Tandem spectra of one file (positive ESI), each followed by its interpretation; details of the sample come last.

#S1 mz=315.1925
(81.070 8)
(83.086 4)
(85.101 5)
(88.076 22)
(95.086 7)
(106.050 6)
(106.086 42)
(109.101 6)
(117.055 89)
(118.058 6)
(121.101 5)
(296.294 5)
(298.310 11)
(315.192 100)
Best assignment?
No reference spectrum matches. No formula scored well. Small ions: 117.055 C5H9O3+, 106.086 C4H12NO2+, 95.086 C7H11+, 88.076 C4H10NO+, 81.070 C6H9+. RT = 5.9 min

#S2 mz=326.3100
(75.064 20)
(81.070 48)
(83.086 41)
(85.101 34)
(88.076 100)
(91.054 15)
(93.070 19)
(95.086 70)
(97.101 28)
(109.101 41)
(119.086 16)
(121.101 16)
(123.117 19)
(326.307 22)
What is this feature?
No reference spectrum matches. No formula scored well. Small ions: 109.101 C8H13+, 95.086 C7H11+, 88.076 C4H10NO+, 83.086 C6H11+, 81.070 C6H9+. RT = 7.6 min

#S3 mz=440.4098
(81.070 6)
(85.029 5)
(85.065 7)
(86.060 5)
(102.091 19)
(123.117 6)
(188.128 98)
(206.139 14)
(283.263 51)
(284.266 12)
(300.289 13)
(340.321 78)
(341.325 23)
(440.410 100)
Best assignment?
Assigned ions: 340.321 C21H42NO2+, 283.263 C18H35O2+, 188.128 C9H18NO3+, 102.091 C5H12NO+. Ion C27H54NO3+, likely [M+H]+ of C27H53NO3; structure open. Likely class: Fatty Acyls. (p = 0.89). RT = 7.3 min.
Ranked candidates for C27H53NO3 [M+H]+: CCCCCCCCCCCCCCCC(=O)OCCN1C(C)(C)CC(O)CC1(C)C (in silico), p=21%; none of these, p=79%

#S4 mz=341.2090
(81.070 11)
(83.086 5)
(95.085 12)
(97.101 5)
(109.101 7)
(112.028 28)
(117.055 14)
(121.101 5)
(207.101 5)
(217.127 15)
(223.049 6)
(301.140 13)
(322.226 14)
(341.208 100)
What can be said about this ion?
Tentatively the lipid MG 14:0 (C17H34O4, [M+K]+). Another ion of the same compound would help confirm this. (p = 0.65). RT = 6.5 min

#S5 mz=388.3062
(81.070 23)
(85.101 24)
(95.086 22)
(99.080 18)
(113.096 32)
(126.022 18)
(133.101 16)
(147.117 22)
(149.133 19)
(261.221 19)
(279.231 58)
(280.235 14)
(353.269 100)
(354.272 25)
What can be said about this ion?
Assigned ions: 353.269 C21H37O4+, 279.231 C18H31O2+. Probably MG 18:2;O, C21H38O5, as [M+NH4]+. (p = 0.77). RT = 5.9 min

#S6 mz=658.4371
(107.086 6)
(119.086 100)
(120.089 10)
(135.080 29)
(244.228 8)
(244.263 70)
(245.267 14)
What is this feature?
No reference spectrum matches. No formula scored well. Small ions: 119.086 C9H11+, 107.086 C8H11+. RT = 5.4 min

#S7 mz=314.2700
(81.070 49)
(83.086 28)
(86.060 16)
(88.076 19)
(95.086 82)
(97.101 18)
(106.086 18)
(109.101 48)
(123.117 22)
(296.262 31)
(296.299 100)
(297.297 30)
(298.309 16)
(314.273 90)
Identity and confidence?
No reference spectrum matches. No formula scored well. Small ions: 109.101 C8H13+, 95.086 C7H11+, 88.076 C4H10NO+, 83.086 C6H11+, 81.070 C6H9+. RT = 6.0 min

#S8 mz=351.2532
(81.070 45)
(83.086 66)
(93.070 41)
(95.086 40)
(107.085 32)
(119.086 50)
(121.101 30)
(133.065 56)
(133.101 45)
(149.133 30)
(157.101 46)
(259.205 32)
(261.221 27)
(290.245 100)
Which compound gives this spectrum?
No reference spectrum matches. Formula candidates: C21H35O4+ (96% of fragment height). The first would be C21H34O4 as [M+H]+. Assuming C21H35O4+: fragments: 157.101 C12H13+, 133.101 C10H13+, 133.065 C9H9O+, 119.086 C9H11+, 83.086 C6H11+, 81.070 C6H9+. RT = 5.6 min

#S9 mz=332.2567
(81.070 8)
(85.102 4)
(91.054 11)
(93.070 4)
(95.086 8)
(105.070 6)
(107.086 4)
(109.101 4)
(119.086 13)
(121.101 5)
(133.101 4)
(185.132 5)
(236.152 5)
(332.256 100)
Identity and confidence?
Ion formula probably C19H35NNaO2+. Another ion of the same compound would help confirm this. (p = 0.84). RT = 6.9 min

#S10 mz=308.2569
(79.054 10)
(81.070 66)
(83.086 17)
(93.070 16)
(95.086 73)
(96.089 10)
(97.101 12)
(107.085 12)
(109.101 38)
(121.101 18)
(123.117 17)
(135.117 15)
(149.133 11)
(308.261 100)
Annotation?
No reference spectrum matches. Formula candidates: C19H34NO2+ (96% of fragment height). The first would be C19H30O2 as [M+NH4]+. Assuming C19H34NO2+: assigned ions: 109.101 C8H13+, 107.085 C8H11+, 95.086 C7H11+, 93.070 C7H9+, 83.086 C6H11+, 81.070 C6H9+. RT = 6.4 min

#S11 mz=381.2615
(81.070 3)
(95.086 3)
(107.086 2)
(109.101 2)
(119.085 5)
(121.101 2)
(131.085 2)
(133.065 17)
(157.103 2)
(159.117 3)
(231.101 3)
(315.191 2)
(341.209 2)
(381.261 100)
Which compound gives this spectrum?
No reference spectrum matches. No formula scored well. Small ions: 159.117 C12H15+, 119.085 C9H11+, 107.086 C8H11+, 95.086 C7H11+, 81.070 C6H9+. RT = 6.0 min

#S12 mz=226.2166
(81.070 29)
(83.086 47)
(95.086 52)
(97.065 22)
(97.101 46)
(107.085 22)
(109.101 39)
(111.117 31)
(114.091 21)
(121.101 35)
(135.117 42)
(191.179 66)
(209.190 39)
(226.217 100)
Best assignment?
Fragments: 191.179 C14H23+, 97.101 C7H13+, 95.086 C7H11+, 83.086 C6H11+. Tentatively the lipid FA 14:1 amide (C14H27NO, [M+H]+). (p = 0.51). RT = 6.0 min

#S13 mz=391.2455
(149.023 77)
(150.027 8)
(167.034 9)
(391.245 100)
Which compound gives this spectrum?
Assigned ions: 167.034 C8H7O4+, 149.023 C8H5O3+. Ion formula probably C21H36NaO5+. (p = 0.72). RT = 5.7 min

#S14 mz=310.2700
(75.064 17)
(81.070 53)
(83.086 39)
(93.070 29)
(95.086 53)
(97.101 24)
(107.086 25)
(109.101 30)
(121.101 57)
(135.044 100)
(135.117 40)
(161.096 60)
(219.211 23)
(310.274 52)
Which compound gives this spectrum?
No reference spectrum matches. No formula scored well. Small ions: 109.101 C8H13+, 95.086 C7H11+, 93.070 C7H9+, 83.086 C6H11+, 81.070 C6H9+. RT = 7.0 min

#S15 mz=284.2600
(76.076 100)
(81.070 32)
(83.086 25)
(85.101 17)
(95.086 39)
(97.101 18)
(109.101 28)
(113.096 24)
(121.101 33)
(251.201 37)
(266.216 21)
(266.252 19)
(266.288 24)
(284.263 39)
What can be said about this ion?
Ion formula probably C17H34NO2+. The call may need more than this one scan. (p = 0.54). RT = 5.9 min

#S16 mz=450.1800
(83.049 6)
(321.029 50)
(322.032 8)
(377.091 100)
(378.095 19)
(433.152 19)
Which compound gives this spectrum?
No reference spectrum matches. Formula candidates: C19H32NO9S+ (65% of fragment height). Small ions: 83.049 C5H7O+. RT = 5.4 min

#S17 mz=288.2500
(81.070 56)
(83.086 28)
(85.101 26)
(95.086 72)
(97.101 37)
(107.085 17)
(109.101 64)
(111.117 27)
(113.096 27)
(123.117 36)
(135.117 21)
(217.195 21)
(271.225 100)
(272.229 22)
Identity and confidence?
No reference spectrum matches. No formula scored well. Small ions: 85.101 C6H13+, 83.086 C6H11+, 81.070 C6H9+. RT = 6.1 min

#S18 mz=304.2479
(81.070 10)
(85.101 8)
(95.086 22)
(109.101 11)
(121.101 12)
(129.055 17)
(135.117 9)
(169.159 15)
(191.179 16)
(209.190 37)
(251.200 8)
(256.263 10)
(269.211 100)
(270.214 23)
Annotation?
Ion formula probably C16H34NO4+. (p = 0.55). RT = 5.6 min

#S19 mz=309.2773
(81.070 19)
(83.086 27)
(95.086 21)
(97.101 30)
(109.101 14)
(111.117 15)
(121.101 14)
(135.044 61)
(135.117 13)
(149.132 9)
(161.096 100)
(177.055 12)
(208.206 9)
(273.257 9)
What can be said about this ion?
Fragments: 97.101 C7H13+, 83.086 C6H11+. Ion formula C20H37O2+; adduct and structure open. RT = 8.0 min

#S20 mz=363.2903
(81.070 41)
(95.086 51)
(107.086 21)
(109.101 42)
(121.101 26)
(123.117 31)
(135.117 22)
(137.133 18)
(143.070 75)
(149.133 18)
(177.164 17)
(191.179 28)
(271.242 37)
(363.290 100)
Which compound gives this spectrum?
Peaks explained: 143.070 C7H11O3+, 109.101 C8H13+, 95.086 C7H11+. Ion formula probably C23H39O3+. (p = 0.80). RT = 7.0 min

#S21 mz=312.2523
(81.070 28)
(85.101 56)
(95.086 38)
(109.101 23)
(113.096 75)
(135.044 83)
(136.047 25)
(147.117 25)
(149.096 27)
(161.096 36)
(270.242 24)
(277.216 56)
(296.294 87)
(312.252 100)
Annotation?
Fragments: 277.216 C18H29O2+, 135.044 C8H7O2+, 113.096 C7H13O+, 85.101 C6H13+. Ion formula probably C18H34NO3+. (p = 0.84). RT = 6.2 min

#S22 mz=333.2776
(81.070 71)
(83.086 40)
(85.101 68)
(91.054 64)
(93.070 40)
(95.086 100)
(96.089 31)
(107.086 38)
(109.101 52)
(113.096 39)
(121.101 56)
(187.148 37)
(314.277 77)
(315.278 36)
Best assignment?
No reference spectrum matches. No formula scored well. Small ions: 109.101 C8H13+, 95.086 C7H11+, 91.054 C7H7+, 85.101 C6H13+, 81.070 C6H9+. RT = 7.1 min

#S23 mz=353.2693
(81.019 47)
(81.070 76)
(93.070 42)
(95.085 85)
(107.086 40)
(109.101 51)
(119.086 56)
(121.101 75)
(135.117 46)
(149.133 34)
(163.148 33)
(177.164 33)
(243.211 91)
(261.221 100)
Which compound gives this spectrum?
Assigned ions: 261.221 C18H29O+, 243.211 C18H27+, 119.086 C9H11+, 109.101 C8H13+, 95.085 C7H11+, 81.070 C6H9+. Tentatively the lipid MG 18:3 (C21H36O4, [M+H]+). (p = 0.50). RT = 6.7 min

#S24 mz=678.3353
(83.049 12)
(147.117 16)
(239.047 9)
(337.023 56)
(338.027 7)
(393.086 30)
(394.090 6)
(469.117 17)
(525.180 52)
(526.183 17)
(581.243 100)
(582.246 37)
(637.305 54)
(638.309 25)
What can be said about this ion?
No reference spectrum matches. No formula scored well. Small ions: 147.117 C11H15+, 83.049 C5H7O+. RT = 7.5 min

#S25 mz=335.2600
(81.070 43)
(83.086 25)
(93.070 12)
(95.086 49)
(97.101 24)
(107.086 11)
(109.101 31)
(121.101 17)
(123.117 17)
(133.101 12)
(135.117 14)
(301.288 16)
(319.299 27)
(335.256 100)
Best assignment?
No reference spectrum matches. No formula scored well. Small ions: 109.101 C8H13+, 97.101 C7H13+, 95.086 C7H11+, 83.086 C6H11+, 81.070 C6H9+. RT = 6.9 min

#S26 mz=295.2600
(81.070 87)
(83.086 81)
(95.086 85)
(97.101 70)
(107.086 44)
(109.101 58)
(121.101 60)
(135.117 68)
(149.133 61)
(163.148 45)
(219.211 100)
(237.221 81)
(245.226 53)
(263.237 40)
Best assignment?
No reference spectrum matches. No formula scored well. Small ions: 95.086 C7H11+, 83.086 C6H11+, 81.070 C6H9+. RT = 7.3 min

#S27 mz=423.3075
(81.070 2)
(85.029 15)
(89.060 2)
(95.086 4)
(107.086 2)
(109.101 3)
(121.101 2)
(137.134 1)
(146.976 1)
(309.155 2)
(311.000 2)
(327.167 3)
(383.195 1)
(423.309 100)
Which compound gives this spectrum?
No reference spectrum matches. No formula scored well. Small ions: 109.101 C8H13+, 107.086 C8H11+, 95.086 C7H11+, 85.029 C4H5O2+, 81.070 C6H9+. RT = 6.8 min

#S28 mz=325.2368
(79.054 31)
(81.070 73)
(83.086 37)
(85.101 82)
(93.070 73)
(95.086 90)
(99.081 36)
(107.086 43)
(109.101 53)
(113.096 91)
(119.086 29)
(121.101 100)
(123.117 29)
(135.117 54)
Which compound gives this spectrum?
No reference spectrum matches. No formula scored well. Small ions: 109.101 C8H13+, 95.086 C7H11+, 93.070 C7H9+, 85.101 C6H13+, 81.070 C6H9+. RT = 5.4 min

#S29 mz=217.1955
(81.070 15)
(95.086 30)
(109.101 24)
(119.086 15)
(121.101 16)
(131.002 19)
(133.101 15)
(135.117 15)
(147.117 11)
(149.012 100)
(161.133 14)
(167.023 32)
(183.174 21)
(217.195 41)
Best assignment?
Main product ions: 119.086 C9H11+, 109.101 C8H13+, 95.086 C7H11+, 81.070 C6H9+. Ion formula probably C16H25+. RT = 5.9 min

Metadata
Listed for the study as a whole: Homo sapiens, Propionibacterium acnes
Mass spectrometer: Q Exactive
Preparation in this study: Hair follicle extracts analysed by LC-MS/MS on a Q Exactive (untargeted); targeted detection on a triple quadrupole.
Material: hair follicle extract
Data set: hair follicles propimycin detection
Repository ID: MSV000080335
